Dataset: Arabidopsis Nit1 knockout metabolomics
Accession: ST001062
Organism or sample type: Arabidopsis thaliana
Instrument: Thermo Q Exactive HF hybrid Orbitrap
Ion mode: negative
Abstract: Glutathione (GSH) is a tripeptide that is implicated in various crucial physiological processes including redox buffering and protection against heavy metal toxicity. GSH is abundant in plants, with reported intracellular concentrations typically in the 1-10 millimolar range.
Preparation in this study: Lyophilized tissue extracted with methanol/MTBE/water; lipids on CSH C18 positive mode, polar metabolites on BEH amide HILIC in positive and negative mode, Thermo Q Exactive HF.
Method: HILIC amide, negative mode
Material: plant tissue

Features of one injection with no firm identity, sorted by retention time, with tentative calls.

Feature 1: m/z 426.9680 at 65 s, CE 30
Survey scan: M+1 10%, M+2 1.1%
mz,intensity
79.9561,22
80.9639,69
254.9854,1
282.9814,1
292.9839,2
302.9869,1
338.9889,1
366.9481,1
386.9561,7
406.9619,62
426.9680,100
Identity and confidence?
Likely inorganic or metal-containing ion. Confidence 0.80.

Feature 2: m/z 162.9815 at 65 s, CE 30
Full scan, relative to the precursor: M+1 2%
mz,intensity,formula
61.9870,25,
118.9914,100,C2F5-
162.9817,3,precursor
Best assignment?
Tentative composition C3F5O2-. Confidence 0.85.

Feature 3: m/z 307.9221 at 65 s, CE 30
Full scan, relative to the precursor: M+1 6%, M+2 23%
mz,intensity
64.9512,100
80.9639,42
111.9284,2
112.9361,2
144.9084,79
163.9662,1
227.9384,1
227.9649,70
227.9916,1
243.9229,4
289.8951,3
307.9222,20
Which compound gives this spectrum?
Likely inorganic or metal-containing ion. Confidence 0.80.

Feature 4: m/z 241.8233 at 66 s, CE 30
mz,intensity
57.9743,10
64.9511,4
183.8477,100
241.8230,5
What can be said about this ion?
Likely inorganic or metal-containing ion. Confidence 0.80.

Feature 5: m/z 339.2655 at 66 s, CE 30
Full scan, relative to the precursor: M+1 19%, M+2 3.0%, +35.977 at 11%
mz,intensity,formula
196.1703,6,C12H22NO-
214.1808,100,C12H24NO2-
240.1604,43,
339.2660,48,precursor
What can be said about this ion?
Likely CUDA (internal standard), O=C(O)CCCCCCCCCCCNC(=O)NC1CCCCC1 or a close isomer (C19H36N2O3, [M-H]-). Confidence 0.75.
Structure candidates for C19H36N2O3 [M-H]-, most likely first: 0.75 CUDA (internal standard), O=C(O)CCCCCCCCCCCNC(=O)NC1CCCCC1 | 0.25 none of these

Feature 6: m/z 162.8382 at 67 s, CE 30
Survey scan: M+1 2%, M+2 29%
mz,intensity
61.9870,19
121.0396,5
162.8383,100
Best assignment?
Likely inorganic or metal-containing ion. This scan alone may not settle the call. Confidence 0.78.

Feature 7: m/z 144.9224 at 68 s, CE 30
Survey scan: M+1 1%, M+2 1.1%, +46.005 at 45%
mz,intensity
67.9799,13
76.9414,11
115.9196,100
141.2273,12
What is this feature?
Likely inorganic or metal-containing ion. This scan alone may not settle the call. Confidence 0.73.

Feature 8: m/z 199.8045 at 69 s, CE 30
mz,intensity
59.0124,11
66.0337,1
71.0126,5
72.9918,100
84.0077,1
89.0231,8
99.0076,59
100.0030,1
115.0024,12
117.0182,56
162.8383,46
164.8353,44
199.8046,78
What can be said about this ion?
Likely inorganic or metal-containing ion. This scan alone may not settle the call. Confidence 0.78. The spectrum may be mixed.

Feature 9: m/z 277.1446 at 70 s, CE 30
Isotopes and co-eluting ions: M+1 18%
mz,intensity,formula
57.9807,2,
164.8566,2,
205.1594,100,C14H21O-
218.0991,2,
218.1188,3,
233.1547,74,
277.1446,45,precursor
Which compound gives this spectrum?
Tentative composition C16H21O4-. Confidence 0.83.
Structure candidates for C16H22O4 [M-H]-, most likely first: 0.09 2-(3,5-dibutyl-4-hydroxyphenyl)-2-oxoacetic acid, CCCCc1cc(C(=O)C(=O)O)cc(CCCC)c1O | 0.05 CC1C=CC2C3CCCCC3COC(=O)C2C1C(=O)O | 0.86 none of these

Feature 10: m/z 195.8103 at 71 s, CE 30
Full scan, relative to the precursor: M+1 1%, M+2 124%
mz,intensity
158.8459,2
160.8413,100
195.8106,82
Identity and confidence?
Likely inorganic or metal-containing ion. Confidence 0.80.

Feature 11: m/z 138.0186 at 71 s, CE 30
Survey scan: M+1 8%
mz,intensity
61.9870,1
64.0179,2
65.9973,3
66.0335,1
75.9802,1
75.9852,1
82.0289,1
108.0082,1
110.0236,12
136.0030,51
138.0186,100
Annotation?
Ion C6H4NO3-, likely [M-H]- of C6H5NO3; structure open.

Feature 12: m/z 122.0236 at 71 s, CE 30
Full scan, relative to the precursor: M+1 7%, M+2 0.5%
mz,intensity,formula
66.0336,3,C4H4N-
94.0286,85,C5H4NO-
122.0237,100,precursor
Identity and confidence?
Ion C6H4NO2-, likely [M-H]- of C6H5NO2; structure open. Confidence 0.87.

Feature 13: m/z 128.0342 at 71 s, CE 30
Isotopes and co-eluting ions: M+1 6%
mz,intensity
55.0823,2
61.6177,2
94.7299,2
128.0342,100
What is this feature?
Tentative composition C5H6NO3-. This scan alone may not settle the call.

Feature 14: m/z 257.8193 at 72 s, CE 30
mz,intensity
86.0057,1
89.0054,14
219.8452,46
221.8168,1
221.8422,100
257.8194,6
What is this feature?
Likely inorganic or metal-containing ion. This scan alone may not settle the call. Confidence 0.78.

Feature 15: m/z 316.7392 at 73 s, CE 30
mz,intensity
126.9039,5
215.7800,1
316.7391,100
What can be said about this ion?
Likely inorganic or metal-containing ion. This scan alone may not settle the call. Confidence 0.78.
